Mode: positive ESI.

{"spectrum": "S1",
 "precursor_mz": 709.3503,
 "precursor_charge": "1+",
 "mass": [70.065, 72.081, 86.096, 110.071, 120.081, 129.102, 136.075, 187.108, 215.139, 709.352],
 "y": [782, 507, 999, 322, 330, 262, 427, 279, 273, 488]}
By mass alone: 110.071 C5H8N3+, 86.096 C5H12N+, 72.081 C4H10N+, 70.065 C4H8N+. No confident formula. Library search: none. RT = 104 s

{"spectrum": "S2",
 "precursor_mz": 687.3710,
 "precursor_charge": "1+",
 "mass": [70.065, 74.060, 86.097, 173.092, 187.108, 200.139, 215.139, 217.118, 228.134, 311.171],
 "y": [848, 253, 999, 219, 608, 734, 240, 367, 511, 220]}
By mass alone: 173.092 C7H13N2O3+, 86.097 C5H12N+, 74.060 C3H8NO+, 70.065 C4H8N+. No confident formula. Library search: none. RT = 104 s

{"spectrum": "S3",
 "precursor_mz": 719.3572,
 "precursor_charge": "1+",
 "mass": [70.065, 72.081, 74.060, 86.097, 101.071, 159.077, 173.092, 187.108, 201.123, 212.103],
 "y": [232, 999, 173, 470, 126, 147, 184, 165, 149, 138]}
By mass alone: 173.092 C7H13N2O3+, 101.071 C4H9N2O+, 86.097 C5H12N+, 74.060 C3H8NO+, 72.081 C4H10N+, 70.065 C4H8N+. No confident formula. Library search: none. RT = 106 s

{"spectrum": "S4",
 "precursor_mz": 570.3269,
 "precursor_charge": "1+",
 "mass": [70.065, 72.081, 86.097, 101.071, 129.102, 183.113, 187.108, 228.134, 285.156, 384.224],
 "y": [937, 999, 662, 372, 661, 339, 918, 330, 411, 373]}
Likely formula C25H43N7O8 ([M+H]+, ion C25H44N7O8+). A better scan would help confirm this. RT = 108 s.
Annotated peaks: m/z 70.065 C4H8N+ | m/z 72.081 C4H10N+ | m/z 86.097 C5H12N+ | m/z 101.071 C4H9N2O+ | m/z 183.113 C9H15N2O2+ | m/z 187.108 C8H15N2O3+ | m/z 228.134 C10H18N3O3+ | m/z 384.224 C17H30N5O5+ (C8H14N2O3 lost)

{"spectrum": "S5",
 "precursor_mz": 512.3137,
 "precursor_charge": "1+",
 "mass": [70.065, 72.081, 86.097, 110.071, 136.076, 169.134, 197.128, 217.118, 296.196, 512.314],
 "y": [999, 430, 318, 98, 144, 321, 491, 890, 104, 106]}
By mass alone: 169.134 C9H17N2O+, 86.097 C5H12N+, 72.081 C4H10N+, 70.065 C4H8N+. No confident formula. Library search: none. RT = 113 s

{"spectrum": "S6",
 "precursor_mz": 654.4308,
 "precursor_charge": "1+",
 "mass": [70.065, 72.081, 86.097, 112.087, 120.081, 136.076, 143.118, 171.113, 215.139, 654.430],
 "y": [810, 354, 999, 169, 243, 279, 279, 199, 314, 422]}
By mass alone: 143.118 C7H15N2O+, 86.097 C5H12N+, 72.081 C4H10N+, 70.065 C4H8N+. Formula candidates: C34H60N3O9+, score 0.23. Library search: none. RT = 115 s

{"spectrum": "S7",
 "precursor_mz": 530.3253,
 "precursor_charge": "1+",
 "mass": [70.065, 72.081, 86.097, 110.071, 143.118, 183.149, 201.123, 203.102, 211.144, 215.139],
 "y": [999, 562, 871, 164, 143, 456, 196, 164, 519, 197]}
By mass alone: 143.118 C7H15N2O+, 86.097 C5H12N+, 72.081 C4H10N+, 70.065 C4H8N+. No confident formula. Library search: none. RT = 115 s

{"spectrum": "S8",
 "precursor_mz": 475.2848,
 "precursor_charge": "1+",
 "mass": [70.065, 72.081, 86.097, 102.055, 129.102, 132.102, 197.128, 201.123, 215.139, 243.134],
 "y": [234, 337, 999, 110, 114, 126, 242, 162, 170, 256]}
By mass alone: 132.102 C6H14NO2+, 102.055 C4H8NO2+, 86.097 C5H12N+, 72.081 C4H10N+, 70.065 C4H8N+. No confident formula. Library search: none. RT = 122 s

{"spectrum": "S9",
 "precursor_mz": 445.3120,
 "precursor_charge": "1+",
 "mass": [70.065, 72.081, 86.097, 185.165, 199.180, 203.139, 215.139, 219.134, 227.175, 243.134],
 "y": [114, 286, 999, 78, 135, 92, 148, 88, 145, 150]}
By mass alone: 86.097 C5H12N+, 72.081 C4H10N+, 70.065 C4H8N+. No confident formula. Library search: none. RT = 123 s

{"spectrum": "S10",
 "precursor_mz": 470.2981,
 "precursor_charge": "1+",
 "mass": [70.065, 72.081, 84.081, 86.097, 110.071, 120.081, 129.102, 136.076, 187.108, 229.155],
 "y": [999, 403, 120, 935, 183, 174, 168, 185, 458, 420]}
Tentatively CCC(C)C(NC(=O)C1CCCN1C(=O)C(CCC(N)=O)NC(=O)C(N)CC(C)C)C(=O)O or a related isomer (C22H39N5O6, [M+H]+). RT = 125 s.
Annotated peaks: m/z 70.065 C4H8N+ | m/z 72.081 C4H10N+ | m/z 84.081 C5H10N+ | m/z 86.097 C5H12N+ | m/z 110.071 C5H8N3+ | m/z 187.108 C8H15N2O3+ | m/z 229.155 C11H21N2O3+

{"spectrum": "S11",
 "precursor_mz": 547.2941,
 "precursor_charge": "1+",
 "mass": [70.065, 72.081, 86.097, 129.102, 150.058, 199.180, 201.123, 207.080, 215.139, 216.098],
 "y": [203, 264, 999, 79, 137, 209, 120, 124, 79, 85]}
By mass alone: 86.097 C5H12N+, 72.081 C4H10N+, 70.065 C4H8N+. Formula candidates: C28H43N4O5S+, score 0.10. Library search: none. RT = 125 s

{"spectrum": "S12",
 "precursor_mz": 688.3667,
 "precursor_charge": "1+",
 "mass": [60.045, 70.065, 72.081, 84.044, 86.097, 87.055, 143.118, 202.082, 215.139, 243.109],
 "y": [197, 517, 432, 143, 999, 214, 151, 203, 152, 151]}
By mass alone: 143.118 C7H15N2O+, 87.055 C3H7N2O+, 86.097 C5H12N+, 84.044 C4H6NO+, 72.081 C4H10N+, 70.065 C4H8N+, 60.045 C2H6NO+. No confident formula. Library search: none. RT = 127 s

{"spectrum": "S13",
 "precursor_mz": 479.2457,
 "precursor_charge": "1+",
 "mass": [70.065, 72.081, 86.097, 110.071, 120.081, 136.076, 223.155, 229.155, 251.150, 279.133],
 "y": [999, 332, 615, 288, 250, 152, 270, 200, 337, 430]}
By mass alone: 86.097 C5H12N+, 72.081 C4H10N+, 70.065 C4H8N+. No confident formula. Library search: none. RT = 127 s

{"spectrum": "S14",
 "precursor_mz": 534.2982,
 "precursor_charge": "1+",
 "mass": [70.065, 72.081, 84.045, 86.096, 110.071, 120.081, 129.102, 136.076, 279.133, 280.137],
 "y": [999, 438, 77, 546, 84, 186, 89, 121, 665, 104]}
By mass alone: 86.096 C5H12N+, 84.045 C4H6NO+, 72.081 C4H10N+, 70.065 C4H8N+. Formula candidates: C28H44N3O5S+, score 0.13. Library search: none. RT = 134 s

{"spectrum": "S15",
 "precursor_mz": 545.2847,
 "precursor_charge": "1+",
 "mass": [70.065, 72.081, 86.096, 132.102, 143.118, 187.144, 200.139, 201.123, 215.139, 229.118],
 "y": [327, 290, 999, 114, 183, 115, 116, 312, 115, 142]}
By mass alone: 143.118 C7H15N2O+, 132.102 C6H14NO2+, 86.096 C5H12N+, 72.081 C4H10N+, 70.065 C4H8N+. Formula candidates: C29H41N2O8+, score 0.34. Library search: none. RT = 134 s

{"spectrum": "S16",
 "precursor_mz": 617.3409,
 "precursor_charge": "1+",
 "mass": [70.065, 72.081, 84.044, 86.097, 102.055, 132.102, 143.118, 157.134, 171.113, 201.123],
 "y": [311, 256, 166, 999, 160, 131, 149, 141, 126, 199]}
By mass alone: 157.134 C8H17N2O+, 143.118 C7H15N2O+, 132.102 C6H14NO2+, 102.055 C4H8NO2+, 86.097 C5H12N+, 84.044 C4H6NO+, 72.081 C4H10N+, 70.065 C4H8N+. No confident formula. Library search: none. RT = 138 s

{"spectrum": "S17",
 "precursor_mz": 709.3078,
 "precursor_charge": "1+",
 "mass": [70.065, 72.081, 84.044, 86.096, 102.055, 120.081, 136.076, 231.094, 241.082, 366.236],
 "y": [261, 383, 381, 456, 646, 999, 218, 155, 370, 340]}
By mass alone: 102.055 C4H8NO2+, 86.096 C5H12N+, 84.044 C4H6NO+, 72.081 C4H10N+, 70.065 C4H8N+. No confident formula. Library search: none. RT = 141 s

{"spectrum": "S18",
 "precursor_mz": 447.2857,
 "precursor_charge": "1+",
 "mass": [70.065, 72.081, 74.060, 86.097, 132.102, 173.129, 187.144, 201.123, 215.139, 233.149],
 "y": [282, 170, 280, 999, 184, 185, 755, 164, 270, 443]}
By mass alone: 173.129 C8H17N2O2+, 132.102 C6H14NO2+, 86.097 C5H12N+, 74.060 C3H8NO+, 72.081 C4H10N+, 70.065 C4H8N+. Formula candidates: C25H39N2O5+, score 0.29. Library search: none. RT = 141 s

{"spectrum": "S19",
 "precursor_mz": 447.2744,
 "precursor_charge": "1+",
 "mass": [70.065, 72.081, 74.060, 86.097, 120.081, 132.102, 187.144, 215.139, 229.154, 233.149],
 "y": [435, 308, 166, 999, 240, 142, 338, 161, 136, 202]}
By mass alone: 132.102 C6H14NO2+, 86.097 C5H12N+, 74.060 C3H8NO+, 72.081 C4H10N+, 70.065 C4H8N+. No confident formula. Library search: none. RT = 144 s

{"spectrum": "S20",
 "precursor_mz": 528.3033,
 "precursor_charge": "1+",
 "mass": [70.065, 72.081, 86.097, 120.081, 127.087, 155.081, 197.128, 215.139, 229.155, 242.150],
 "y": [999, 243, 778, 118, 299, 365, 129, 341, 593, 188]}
Likely formula C24H41N5O8 ([M+H]+, ion C24H42N5O8+). Class: Polypeptides. RT = 147 s.
Annotated peaks: m/z 70.065 C4H8N+ | m/z 72.081 C4H10N+ | m/z 86.097 C5H12N+ | m/z 127.087 C6H11N2O+ | m/z 155.081 C7H11N2O2+ | m/z 197.128 C10H17N2O2+ | m/z 215.139 C10H19N2O3+ | m/z 229.155 C11H21N2O3+ | m/z 242.150 C11H20N3O3+

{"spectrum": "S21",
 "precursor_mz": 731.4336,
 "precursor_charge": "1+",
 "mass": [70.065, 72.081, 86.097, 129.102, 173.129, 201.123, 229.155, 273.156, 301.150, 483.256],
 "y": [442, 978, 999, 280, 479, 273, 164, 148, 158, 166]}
By mass alone: 86.097 C5H12N+, 72.081 C4H10N+, 70.065 C4H8N+. Formula candidates: C36H63N2O13+, score 0.08. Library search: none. RT = 149 s

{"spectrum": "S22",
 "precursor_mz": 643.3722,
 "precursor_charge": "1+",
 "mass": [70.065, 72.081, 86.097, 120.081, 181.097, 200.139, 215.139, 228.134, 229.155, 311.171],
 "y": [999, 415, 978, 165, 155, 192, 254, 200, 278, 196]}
By mass alone: 86.097 C5H12N+, 72.081 C4H10N+, 70.065 C4H8N+. No confident formula. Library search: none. RT = 152 s

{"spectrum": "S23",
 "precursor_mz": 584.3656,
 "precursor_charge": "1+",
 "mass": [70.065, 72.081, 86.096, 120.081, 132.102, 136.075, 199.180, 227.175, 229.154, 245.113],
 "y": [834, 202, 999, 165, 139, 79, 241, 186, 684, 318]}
Tentative composition C28H50N5O8+. RT = 160 s.
Annotated peaks: m/z 70.065 C4H8N+ | m/z 72.081 C4H10N+ | m/z 86.096 C5H12N+ | m/z 132.102 C6H14NO2+ | m/z 199.180 C11H23N2O+ | m/z 227.175 C12H23N2O2+ | m/z 229.154 C11H21N2O3+ | m/z 245.113 C10H17N2O5+

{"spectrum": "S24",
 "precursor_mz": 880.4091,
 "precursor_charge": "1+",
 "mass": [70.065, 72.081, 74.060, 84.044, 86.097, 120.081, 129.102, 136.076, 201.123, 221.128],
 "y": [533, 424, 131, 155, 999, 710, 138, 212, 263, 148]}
By mass alone: 86.097 C5H12N+, 84.044 C4H6NO+, 74.060 C3H8NO+, 72.081 C4H10N+, 70.065 C4H8N+. No confident formula. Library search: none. RT = 161 s

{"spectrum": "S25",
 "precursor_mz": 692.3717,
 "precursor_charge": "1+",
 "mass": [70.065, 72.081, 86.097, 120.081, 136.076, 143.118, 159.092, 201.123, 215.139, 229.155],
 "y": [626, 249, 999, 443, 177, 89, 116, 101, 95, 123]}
By mass alone: 159.092 C10H11N2+, 143.118 C7H15N2O+, 86.097 C5H12N+, 72.081 C4H10N+, 70.065 C4H8N+. No confident formula. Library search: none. RT = 163 s

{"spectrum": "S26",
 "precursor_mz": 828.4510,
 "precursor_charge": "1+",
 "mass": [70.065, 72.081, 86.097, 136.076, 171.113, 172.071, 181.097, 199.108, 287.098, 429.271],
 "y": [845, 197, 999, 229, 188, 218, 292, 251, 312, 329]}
By mass alone: 86.097 C5H12N+, 72.081 C4H10N+, 70.065 C4H8N+. No confident formula. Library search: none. RT = 163 s

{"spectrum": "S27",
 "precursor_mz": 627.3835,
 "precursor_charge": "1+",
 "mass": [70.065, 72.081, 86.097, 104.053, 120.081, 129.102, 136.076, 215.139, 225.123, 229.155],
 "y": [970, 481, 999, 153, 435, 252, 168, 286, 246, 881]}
By mass alone: 86.097 C5H12N+, 72.081 C4H10N+, 70.065 C4H8N+. No confident formula. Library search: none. RT = 167 s

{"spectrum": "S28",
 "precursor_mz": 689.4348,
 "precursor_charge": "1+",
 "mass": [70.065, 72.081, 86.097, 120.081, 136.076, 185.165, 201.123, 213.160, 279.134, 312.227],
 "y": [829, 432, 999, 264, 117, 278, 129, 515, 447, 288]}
By mass alone: 86.097 C5H12N+, 72.081 C4H10N+, 70.065 C4H8N+. No confident formula. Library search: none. RT = 167 s

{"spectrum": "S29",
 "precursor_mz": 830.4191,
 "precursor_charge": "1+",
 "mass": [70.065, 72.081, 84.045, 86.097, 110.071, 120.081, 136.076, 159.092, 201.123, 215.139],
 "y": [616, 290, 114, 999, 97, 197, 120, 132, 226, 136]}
By mass alone: 159.092 C10H11N2+, 86.097 C5H12N+, 84.045 C4H6NO+, 72.081 C4H10N+, 70.065 C4H8N+. No confident formula. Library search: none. RT = 168 s

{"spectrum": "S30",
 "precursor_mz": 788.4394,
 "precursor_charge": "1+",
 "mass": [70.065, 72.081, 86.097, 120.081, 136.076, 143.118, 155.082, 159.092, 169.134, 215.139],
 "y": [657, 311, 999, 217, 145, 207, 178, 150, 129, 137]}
By mass alone: 169.134 C9H17N2O+, 159.092 C10H11N2+, 155.082 C7H11N2O2+, 86.097 C5H12N+, 72.081 C4H10N+, 70.065 C4H8N+. No confident formula. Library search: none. RT = 169 s

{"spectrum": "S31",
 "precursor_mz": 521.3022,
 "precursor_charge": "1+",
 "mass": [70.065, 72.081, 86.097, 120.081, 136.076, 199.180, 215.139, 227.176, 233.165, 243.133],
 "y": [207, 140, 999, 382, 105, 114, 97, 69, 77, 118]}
By mass alone: 86.097 C5H12N+, 72.081 C4H10N+, 70.065 C4H8N+. Formula candidates: C28H45N2O5S+, score 0.12. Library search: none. RT = 169 s

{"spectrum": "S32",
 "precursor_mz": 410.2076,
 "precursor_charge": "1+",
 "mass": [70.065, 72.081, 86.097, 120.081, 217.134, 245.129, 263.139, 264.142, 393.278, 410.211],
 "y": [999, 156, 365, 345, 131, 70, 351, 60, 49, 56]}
By mass alone: 86.097 C5H12N+, 72.081 C4H10N+, 70.065 C4H8N+. Formula candidates: C23H28N3O4+, score 0.38. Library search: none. RT = 172 s

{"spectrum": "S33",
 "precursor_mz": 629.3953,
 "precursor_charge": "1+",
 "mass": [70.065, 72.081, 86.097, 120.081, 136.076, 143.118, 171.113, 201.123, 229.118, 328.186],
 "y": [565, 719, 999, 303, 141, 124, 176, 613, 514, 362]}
By mass alone: 143.118 C7H15N2O+, 86.097 C5H12N+, 72.081 C4H10N+, 70.065 C4H8N+. No confident formula. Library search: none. RT = 173 s

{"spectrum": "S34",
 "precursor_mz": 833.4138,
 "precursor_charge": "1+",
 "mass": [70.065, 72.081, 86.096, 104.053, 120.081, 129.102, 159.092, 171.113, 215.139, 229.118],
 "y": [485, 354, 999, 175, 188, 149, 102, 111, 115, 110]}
By mass alone: 159.092 C10H11N2+, 86.096 C5H12N+, 72.081 C4H10N+, 70.065 C4H8N+. No confident formula. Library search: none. RT = 174 s

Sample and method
Organism or sample type: Mus musculus
Instrument: Q Exactive
Material: feces
Method: C18 UHPLC, Q Exactive, positive mode
Strain: C57BL/6N
Dataset: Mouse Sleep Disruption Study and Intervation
Tags: Sleep Disruption
